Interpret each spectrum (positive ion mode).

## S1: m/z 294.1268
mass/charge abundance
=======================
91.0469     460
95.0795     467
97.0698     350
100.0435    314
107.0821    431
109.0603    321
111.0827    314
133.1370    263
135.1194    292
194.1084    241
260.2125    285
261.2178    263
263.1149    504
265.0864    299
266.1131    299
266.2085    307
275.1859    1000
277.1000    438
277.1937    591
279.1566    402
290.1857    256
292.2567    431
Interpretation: Mass differences fit NH3 to 277.1000, C8H13NO5 to 91.0469. No confident formula. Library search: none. RT 18.8 min.

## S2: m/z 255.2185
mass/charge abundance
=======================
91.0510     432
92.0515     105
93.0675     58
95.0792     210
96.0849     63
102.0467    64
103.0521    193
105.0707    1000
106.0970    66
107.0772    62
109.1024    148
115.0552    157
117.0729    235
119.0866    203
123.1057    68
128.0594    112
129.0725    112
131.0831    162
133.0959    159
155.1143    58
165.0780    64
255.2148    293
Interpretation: By mass alone: 106.0970 C3H12N3O+. No confident formula. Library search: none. RT 19.3 min.

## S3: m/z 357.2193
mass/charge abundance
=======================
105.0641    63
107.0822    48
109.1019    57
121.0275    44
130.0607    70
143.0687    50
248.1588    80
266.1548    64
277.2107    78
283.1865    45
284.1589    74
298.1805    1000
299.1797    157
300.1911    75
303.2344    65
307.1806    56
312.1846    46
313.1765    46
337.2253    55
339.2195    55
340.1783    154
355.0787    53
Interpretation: By mass alone: 109.1019 C8H13+, 105.0641 C3H9N2O2+. No confident formula. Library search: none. RT 18.9 min.

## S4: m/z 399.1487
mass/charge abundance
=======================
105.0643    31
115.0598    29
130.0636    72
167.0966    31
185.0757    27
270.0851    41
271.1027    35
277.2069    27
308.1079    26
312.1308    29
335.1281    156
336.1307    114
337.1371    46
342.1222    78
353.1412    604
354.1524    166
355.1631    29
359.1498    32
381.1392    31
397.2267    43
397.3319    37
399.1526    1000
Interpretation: Mass differences fit CH2O2 to 353.1412. By mass alone: 105.0643 C3H9N2O2+. Candidate ion formulas, none certain: C20H23N4O3S+ 0.13. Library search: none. RT 18.7 min.

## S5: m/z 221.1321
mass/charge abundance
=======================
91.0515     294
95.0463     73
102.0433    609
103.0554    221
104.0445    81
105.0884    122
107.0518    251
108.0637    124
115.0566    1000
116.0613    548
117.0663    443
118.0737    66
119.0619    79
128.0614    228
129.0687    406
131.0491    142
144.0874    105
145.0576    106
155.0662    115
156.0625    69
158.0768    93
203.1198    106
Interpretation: Tentative composition C12H17N2O2+. This ion alone may not settle the call. RT 18.8 min.
Peaks: 203.1198 C12H15N2O+ (loss of H2O); 131.0491 C9H7O+ (loss of C3H10N2O); 129.0687 C10H9+ (loss of C2H8N2O2); 119.0619 C7H7N2+; 117.0663 C4H9N2O2+; 103.0554 C8H7+; 91.0515 C2H7N2O2+

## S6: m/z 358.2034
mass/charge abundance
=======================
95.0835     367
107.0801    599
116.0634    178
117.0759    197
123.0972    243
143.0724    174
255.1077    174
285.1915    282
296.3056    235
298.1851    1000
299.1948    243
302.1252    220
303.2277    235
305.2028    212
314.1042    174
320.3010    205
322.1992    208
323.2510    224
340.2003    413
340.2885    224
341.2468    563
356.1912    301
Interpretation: By mass alone: 107.0801 C3H11N2O2+. No confident formula. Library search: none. RT 19.0 min.

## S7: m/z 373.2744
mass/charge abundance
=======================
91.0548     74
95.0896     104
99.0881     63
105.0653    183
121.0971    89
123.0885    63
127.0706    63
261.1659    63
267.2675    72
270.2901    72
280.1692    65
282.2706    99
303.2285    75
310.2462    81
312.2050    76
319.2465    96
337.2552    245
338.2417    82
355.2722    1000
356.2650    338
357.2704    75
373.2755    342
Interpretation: Tentative composition C24H37O3+. This scan alone may not settle the call. Much of the strong signal is not assigned to this ion. RT 19.4 min.

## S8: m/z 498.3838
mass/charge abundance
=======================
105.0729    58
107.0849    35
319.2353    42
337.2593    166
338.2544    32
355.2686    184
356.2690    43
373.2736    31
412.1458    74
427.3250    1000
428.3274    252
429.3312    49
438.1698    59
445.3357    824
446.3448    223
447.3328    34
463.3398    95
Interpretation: Tentative composition C28H52NO6+. This ion alone may not settle the call. RT 19.1 min.
Peaks: 463.3398 C28H47O5+ (loss of H2O + NH3); 446.3448 C24H48NO6+ (loss of C4H4); 445.3357 C28H45O4+ (loss of 2 H2O + NH3); 427.3250 C28H43O3+ (loss of H9NO3); 337.2593 C17H37O6+

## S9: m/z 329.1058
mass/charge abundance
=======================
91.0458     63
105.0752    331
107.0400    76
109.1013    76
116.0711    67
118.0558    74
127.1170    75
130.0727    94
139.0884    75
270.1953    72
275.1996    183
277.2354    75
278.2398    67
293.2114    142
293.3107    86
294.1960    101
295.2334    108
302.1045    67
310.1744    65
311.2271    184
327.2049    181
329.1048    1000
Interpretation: By mass alone: 139.0884 C7H11N2O+, 116.0711 C5H10NO2+. No confident formula. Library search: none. RT 19.3 min.

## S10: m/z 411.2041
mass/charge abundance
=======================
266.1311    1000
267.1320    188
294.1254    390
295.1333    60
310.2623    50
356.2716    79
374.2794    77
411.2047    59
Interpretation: [M+H]+ of C22H26N4O4; probably CC(C)C(NC(=O)C(NC(=O)c1cc2c(cn1)[nH]c1ccccc12)C(C)C)C(=O)O or a near isomer. RT 18.7 min.
Structure candidates for C22H26N4O4 [M+H]+, most likely first: CC(C)C(NC(=O)C(NC(=O)c1cc2c(cn1)[nH]c1ccccc12)C(C)C)C(=O)O, p=0.73; something else, p=0.27
Peaks: 411.2047 precursor; 295.1333 C19H19O3+; 294.1254 C17H16N3O2+; 266.1311 C16H16N3O+

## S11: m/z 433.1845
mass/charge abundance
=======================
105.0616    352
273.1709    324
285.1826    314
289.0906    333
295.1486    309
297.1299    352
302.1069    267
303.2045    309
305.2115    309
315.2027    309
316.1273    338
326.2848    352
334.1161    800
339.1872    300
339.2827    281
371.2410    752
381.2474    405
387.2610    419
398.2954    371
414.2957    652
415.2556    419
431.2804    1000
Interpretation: The ion is C22H26N4NaO4+. This ion alone may not settle the call. RT 18.8 min.

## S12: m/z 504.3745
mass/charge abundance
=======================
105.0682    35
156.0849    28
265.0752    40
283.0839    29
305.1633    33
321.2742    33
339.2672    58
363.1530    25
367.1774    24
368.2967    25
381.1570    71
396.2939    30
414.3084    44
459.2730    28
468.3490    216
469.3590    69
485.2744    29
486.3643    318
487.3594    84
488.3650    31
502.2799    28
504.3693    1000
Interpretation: Tentative composition C30H50NO5+. RT 19.0 min.

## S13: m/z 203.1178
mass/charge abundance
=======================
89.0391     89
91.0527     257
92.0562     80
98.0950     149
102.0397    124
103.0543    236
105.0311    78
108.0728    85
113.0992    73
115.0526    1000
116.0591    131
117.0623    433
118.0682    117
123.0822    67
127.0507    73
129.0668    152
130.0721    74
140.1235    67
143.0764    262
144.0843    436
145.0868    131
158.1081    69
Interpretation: Likely formula C12H14N2O ([M+H]+, ion C12H15N2O+). Much of the strong signal is not assigned to this ion. RT 18.8 min.

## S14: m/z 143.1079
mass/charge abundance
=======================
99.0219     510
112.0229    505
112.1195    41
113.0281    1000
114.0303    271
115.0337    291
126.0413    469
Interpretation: Tentative composition C8H15O2+. Much of the strong signal is not assigned to this ion. RT 18.6 min.

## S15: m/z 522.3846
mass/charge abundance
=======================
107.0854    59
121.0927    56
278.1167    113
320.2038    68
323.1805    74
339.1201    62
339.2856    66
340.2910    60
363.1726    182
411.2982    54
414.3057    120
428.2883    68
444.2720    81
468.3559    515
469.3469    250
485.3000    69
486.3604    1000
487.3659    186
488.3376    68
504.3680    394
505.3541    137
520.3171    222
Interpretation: Tentative composition C30H52NO6+. This ion alone may not settle the call. RT 19.0 min.

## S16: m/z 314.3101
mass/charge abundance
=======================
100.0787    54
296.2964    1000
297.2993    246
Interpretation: Mass differences fit H2O to 296.2964. Candidate ion formulas, none certain: C19H40NO2+ 0.52. If right, neutral C19H39NO2, [M+H]+. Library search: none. RT 19.0 min.

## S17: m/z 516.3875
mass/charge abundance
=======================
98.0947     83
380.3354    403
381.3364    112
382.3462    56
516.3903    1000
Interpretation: Tentative composition C35H50NO2+. RT 19.4 min.
Structure candidates for C35H49NO2 [M+H]+, most likely first: CC1CCC2C(C)C3C(CC4C5CC=C6CC(OC(=O)Cc7ccccc7)CCC6(C)C5CCC43C)N2C1 (in silico), p=0.08; CC1CCC2C(C)C3CCC4C(CC5C4CC=C4CC(OC(=O)Cc6ccccc6)CCC45C)C3CN2C1 (in silico), p=0.06; something else, p=0.86
Peaks: 516.3903 precursor; 382.3462 C27H44N+; 380.3354 C27H42N+; 98.0947 C6H12N+

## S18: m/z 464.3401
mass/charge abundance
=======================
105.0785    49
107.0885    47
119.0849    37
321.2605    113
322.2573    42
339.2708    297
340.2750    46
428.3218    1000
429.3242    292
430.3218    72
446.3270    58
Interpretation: The ion is C27H46NO5+. RT 19.5 min.

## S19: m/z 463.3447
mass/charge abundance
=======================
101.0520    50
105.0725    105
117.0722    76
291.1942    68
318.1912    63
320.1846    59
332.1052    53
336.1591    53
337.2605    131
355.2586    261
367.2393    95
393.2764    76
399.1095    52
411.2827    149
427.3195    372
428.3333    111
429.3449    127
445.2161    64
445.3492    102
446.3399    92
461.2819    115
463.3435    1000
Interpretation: Tentative composition C28H47O5+. RT 19.1 min.

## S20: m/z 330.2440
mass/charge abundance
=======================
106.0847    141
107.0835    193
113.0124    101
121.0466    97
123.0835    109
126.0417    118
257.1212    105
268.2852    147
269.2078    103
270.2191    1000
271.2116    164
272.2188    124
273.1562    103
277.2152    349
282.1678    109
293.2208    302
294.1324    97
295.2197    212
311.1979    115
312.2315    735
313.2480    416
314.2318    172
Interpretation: Tentative composition C21H32NO2+. RT 19.6 min.

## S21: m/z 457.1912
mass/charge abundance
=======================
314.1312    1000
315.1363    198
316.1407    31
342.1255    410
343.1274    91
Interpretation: Candidate ion formulas, none certain: C23H29N4O4S+ 0.14. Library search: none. RT 18.9 min.

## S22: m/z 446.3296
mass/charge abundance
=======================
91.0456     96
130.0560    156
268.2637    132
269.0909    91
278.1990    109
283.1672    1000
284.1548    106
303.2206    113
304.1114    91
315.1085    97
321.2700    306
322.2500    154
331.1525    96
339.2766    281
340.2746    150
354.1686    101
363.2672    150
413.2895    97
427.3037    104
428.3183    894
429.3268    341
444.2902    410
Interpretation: Tentative composition C27H44NO4+. RT 18.9 min.
Peaks: 428.3183 C27H42NO3+ (loss of H2O); 363.2672 C26H35O+ (loss of CH9NO3); 268.2637 C17H34NO+

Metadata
Organism: Micromonospora craterilacus
Mass spectrometer: micrOTOF-Q II
Preparation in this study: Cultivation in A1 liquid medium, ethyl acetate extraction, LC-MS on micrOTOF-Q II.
Extract: ethyl acetate
Material: culture extract
Medium: A1 liquid medium
Dataset: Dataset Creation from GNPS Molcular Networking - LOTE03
Keywords: Marine, Bacteria
Repository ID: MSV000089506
